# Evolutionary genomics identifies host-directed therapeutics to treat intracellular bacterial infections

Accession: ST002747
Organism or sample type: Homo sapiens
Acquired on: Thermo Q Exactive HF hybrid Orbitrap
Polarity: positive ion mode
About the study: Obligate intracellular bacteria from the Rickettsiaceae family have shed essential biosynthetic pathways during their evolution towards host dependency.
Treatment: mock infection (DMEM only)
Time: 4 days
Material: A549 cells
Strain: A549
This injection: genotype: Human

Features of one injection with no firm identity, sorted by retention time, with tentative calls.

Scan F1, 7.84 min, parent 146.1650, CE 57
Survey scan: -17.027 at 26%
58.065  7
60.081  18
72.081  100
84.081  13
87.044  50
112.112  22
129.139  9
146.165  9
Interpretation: Likely spermidine, NCCCCNCCCN (C7H19N3, [M+H]+). (p = 0.89).
Ranked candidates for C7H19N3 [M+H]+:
- spermidine, NCCCCNCCCN (0.89)
- not listed (0.11)
Fragment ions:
- 58.065 = C3H8N+ (loss of C4H12N2)
- 60.081 = C3H10N+ (loss of C4H10N2)
- 72.081 = C4H10N+ from *CCCCN
- 129.139 = C7H17N2+ (loss of NH3)
- 146.165 = precursor

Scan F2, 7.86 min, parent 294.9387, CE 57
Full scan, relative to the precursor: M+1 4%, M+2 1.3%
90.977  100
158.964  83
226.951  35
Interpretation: Reads as inorganic or metal-containing ion. (p = 0.80)

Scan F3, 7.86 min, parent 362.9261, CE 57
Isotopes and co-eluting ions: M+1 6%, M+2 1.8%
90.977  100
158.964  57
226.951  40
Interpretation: Reads as inorganic or metal-containing ion. (p = 0.80)

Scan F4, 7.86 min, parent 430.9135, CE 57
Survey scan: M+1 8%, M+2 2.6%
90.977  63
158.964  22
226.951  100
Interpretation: Reads as inorganic or metal-containing ion. (p = 0.80)

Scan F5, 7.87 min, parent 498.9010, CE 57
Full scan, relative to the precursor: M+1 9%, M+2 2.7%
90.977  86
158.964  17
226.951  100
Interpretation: Probably not a sample metabolite as such: salt cluster ion, C7H3O10F6Na6+. (p = 0.96)

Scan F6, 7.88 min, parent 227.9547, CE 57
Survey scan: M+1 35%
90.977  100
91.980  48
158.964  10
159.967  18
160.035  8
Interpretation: Reads as inorganic or metal-containing ion. (p = 0.80)

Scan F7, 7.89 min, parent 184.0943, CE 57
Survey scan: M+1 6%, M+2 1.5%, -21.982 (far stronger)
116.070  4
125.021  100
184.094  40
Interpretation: Best ion formula, uncertain: C7H15NNaO3+. (p = 0.73).
Fragment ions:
- 116.070 = C5H10NO2+ (loss of C2H5NaO)
- 125.021 = C4H6NaO3+ (loss of C3H9N)
- 184.094 = precursor

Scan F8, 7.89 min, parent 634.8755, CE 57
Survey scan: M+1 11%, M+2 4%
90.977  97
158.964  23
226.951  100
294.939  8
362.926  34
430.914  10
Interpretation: Reads as inorganic or metal-containing ion. (p = 0.80)
